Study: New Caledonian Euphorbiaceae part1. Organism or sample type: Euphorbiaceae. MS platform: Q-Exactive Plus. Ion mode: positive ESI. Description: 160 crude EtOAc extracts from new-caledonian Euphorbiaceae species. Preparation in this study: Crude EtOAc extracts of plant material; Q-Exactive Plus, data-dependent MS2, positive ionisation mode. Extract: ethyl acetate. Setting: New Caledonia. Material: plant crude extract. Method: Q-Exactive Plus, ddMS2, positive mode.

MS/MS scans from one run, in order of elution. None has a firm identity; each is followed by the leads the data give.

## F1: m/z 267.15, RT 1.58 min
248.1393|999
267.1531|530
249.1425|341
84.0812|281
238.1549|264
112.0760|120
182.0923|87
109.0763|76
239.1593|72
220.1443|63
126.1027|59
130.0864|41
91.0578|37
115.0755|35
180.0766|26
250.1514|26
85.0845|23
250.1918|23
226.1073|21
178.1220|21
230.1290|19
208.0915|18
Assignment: Fragments with one fitting formula: 109.0763 C6H9N2+, 84.0812 C5H10N+. Commonly read as 84.0812 (lysine or pipecolate immonium), though other structures fit. Formula: undetermined. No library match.

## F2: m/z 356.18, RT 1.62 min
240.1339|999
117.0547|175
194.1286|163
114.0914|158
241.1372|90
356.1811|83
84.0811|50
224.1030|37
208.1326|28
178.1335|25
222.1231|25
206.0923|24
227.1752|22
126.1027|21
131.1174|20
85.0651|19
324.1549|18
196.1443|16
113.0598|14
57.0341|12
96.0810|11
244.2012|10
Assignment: Fragments with one fitting formula: 117.0547 C5H9O3+, 114.0914 C6H12NO+. Formula: undetermined. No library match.

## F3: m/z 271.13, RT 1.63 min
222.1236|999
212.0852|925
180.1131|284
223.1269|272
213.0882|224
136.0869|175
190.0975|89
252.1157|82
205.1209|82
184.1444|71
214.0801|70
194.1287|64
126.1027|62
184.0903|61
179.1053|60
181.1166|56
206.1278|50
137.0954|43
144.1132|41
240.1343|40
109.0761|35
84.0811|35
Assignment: Fragments with one fitting formula: 136.0869 C7H10N3+. Formula: undetermined. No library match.

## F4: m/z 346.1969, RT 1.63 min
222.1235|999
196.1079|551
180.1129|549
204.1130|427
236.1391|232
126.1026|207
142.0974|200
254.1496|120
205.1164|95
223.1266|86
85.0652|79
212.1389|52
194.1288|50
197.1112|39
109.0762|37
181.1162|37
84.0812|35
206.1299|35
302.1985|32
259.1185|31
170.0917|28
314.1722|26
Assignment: Fragments with one fitting formula: 142.0974 C6H12N3O+, 85.0652 C5H9O+. Formula: undetermined. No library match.

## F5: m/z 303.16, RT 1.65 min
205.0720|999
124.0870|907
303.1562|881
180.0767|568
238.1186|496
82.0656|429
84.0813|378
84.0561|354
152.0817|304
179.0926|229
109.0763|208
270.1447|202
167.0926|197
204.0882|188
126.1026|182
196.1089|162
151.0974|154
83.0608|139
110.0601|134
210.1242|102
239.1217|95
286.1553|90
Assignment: Fragments with one fitting formula: 167.0926 C7H11N4O+, 152.0817 C7H10N3O+, 124.0870 C6H10N3+, 110.0601 C6H8NO+, 109.0763 C6H9N2+, 84.0813 C5H10N+, 84.0561 C3H6N3+, 83.0608 C4H7N2+, 82.0656 C5H8N+. Commonly read as 84.0813 (lysine or pipecolate immonium), though other structures fit. Formula: undetermined. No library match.

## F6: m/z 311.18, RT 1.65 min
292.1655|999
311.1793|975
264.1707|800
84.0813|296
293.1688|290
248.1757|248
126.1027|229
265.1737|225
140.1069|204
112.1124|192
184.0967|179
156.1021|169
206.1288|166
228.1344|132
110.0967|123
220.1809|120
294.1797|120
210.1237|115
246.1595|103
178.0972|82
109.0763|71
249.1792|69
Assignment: Ion C15H24N3O4+, likely [M+H]+ of C15H23N3O4; structure open. What was isolated is the M+1 isotope of that ion.

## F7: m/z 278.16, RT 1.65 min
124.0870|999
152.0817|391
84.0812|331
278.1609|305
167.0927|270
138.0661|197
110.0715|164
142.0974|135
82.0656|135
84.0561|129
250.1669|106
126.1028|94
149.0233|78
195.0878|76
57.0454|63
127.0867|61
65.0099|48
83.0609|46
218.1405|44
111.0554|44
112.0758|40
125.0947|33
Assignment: Fragments with one fitting formula: 167.0927 C7H11N4O+, 152.0817 C7H10N3O+, 142.0974 C6H12N3O+, 138.0661 C6H8N3O+, 127.0867 C6H11N2O+, 124.0870 C6H10N3+, 110.0715 C5H8N3+, 84.0812 C5H10N+, 84.0561 C3H6N3+, 82.0656 C5H8N+, 57.0454 C2H5N2+. Commonly read as 110.0715 (histidine immonium), 84.0812 (lysine or pipecolate immonium), though other structures fit. Formula: undetermined. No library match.

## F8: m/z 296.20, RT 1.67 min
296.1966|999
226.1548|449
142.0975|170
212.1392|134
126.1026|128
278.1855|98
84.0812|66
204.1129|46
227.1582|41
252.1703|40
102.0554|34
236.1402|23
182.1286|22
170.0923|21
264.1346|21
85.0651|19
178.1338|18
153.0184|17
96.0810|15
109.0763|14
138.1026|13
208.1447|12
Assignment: Fragments with one fitting formula: 84.0812 C5H10N+. Formula: undetermined. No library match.

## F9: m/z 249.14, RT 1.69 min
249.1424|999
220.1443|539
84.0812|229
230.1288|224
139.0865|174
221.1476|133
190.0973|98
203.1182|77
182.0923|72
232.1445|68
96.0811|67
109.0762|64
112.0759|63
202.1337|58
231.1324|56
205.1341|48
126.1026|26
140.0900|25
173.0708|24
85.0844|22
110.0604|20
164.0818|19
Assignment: Fragments with one fitting formula: 112.0759 C6H10NO+, 96.0811 C6H10N+, 84.0812 C5H10N+. Commonly read as 84.0812 (lysine or pipecolate immonium), though other structures fit. Formula: undetermined. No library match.

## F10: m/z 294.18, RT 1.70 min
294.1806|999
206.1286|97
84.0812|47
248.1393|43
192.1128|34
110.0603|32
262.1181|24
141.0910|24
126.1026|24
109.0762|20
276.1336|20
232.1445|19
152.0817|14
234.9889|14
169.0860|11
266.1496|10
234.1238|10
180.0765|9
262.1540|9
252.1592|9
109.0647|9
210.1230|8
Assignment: Fragments with one fitting formula: 152.0817 C7H10N3O+, 141.0910 C8H13O2+, 110.0603 C6H8NO+, 109.0762 C6H9N2+, 109.0647 C7H9O+, 84.0812 C5H10N+. Commonly read as 84.0812 (lysine or pipecolate immonium), though other structures fit. Formula: undetermined. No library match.

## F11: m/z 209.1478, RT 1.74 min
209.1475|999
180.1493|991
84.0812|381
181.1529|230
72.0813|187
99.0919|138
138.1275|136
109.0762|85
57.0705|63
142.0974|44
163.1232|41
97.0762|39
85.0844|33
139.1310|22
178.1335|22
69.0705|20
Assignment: Ion C11H18N3O+, likely [M+H]+ of C11H17N3O; structure open. What was isolated is the M+1 isotope of that ion.

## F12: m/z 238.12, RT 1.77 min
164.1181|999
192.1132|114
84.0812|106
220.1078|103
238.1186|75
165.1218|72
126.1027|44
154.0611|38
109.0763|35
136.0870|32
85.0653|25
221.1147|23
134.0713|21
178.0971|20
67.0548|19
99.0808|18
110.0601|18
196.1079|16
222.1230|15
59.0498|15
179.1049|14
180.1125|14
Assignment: Fragments with one fitting formula: 164.1181 C9H14N3+, 84.0812 C5H10N+. Formula: undetermined. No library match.

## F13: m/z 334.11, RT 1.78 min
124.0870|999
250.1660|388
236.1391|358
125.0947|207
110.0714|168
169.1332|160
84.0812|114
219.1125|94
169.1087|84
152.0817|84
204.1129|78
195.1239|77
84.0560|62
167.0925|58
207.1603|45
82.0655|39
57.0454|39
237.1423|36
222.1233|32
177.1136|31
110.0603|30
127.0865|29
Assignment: Fragments with one fitting formula: 124.0870 C6H10N3+, 110.0714 C5H8N3+, 84.0812 C5H10N+, 84.0560 C3H6N3+. Commonly read as 110.0714 (histidine immonium), though other structures fit. Formula: undetermined. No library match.

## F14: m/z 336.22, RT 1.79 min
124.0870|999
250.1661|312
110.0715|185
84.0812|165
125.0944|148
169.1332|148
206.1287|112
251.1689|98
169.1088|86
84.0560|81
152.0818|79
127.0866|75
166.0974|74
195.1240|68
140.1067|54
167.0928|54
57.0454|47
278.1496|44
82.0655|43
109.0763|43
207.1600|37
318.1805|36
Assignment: Fragments with one fitting formula: 127.0866 C6H11N2O+, 124.0870 C6H10N3+, 110.0715 C5H8N3+, 84.0812 C5H10N+, 84.0560 C3H6N3+. Commonly read as 110.0715 (histidine immonium), 84.0812 (lysine or pipecolate immonium), though other structures fit. Formula: undetermined. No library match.

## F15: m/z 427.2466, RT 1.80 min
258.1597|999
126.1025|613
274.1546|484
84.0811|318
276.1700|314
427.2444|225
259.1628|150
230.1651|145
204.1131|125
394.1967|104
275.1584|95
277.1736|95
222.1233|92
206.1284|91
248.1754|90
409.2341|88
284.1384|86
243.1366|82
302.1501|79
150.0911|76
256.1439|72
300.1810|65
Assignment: Fragments with one fitting formula: 84.0811 C5H10N+. Commonly read as 84.0811 (lysine or pipecolate immonium), though other structures fit. Formula: undetermined. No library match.

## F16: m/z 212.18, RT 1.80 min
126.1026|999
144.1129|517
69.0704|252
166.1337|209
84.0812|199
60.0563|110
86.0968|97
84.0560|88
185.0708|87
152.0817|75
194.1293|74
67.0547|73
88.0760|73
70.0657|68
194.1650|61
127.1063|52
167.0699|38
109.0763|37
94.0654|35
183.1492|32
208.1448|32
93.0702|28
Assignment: Formula: undetermined. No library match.

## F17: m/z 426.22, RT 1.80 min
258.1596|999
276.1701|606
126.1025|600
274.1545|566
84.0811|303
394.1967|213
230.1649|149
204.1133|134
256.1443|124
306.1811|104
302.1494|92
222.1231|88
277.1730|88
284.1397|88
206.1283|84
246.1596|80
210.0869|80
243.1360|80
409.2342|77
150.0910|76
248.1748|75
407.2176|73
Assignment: Fragments with one fitting formula: 84.0811 C5H10N+. Commonly read as 84.0811 (lysine or pipecolate immonium), though other structures fit. Formula: undetermined. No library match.

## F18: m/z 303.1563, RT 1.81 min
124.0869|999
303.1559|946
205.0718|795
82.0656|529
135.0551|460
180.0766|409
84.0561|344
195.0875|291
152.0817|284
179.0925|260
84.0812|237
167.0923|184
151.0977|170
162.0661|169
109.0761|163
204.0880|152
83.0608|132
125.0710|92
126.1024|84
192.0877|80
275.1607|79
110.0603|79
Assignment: Fragments with one fitting formula: 152.0817 C7H10N3O+, 151.0977 C7H11N4+, 125.0710 C6H9N2O+, 124.0869 C6H10N3+, 110.0603 C6H8NO+, 109.0761 C6H9N2+, 84.0812 C5H10N+, 84.0561 C3H6N3+, 83.0608 C4H7N2+, 82.0656 C5H8N+. Commonly read as 84.0812 (lysine or pipecolate immonium), though other structures fit. Formula: undetermined. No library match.

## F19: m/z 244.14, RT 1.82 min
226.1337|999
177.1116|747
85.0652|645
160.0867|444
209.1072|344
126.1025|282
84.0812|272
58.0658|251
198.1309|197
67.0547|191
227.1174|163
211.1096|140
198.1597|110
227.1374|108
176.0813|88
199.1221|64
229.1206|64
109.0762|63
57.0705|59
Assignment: Fragments with one fitting formula: 109.0762 C6H9N2+. Formula: undetermined. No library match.

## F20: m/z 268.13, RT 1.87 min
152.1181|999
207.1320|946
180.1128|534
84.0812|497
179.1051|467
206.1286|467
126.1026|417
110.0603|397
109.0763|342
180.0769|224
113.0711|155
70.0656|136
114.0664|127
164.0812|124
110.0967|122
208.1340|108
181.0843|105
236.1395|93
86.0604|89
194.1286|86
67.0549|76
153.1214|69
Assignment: Fragments with one fitting formula: 152.1181 C8H14N3+, 114.0664 C4H8N3O+, 113.0711 C5H9N2O+, 110.0967 C7H12N+, 110.0603 C6H8NO+, 109.0763 C6H9N2+, 86.0604 C4H8NO+, 84.0812 C5H10N+, 70.0656 C4H8N+, 67.0549 C5H7+. Commonly read as 84.0812 (lysine or pipecolate immonium), though other structures fit. Formula: undetermined. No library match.

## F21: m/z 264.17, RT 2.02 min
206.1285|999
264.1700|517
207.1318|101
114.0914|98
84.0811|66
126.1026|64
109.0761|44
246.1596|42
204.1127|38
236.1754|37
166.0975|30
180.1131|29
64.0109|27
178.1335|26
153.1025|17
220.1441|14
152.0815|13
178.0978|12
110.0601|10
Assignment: Fragments with one fitting formula: 114.0914 C6H12NO+, 84.0811 C5H10N+. Formula: undetermined. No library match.

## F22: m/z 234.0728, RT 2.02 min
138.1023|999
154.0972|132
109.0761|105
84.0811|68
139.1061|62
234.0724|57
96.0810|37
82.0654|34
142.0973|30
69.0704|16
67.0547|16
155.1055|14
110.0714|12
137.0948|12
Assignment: Fragments with one fitting formula: 84.0811 C5H10N+. Formula: undetermined. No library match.
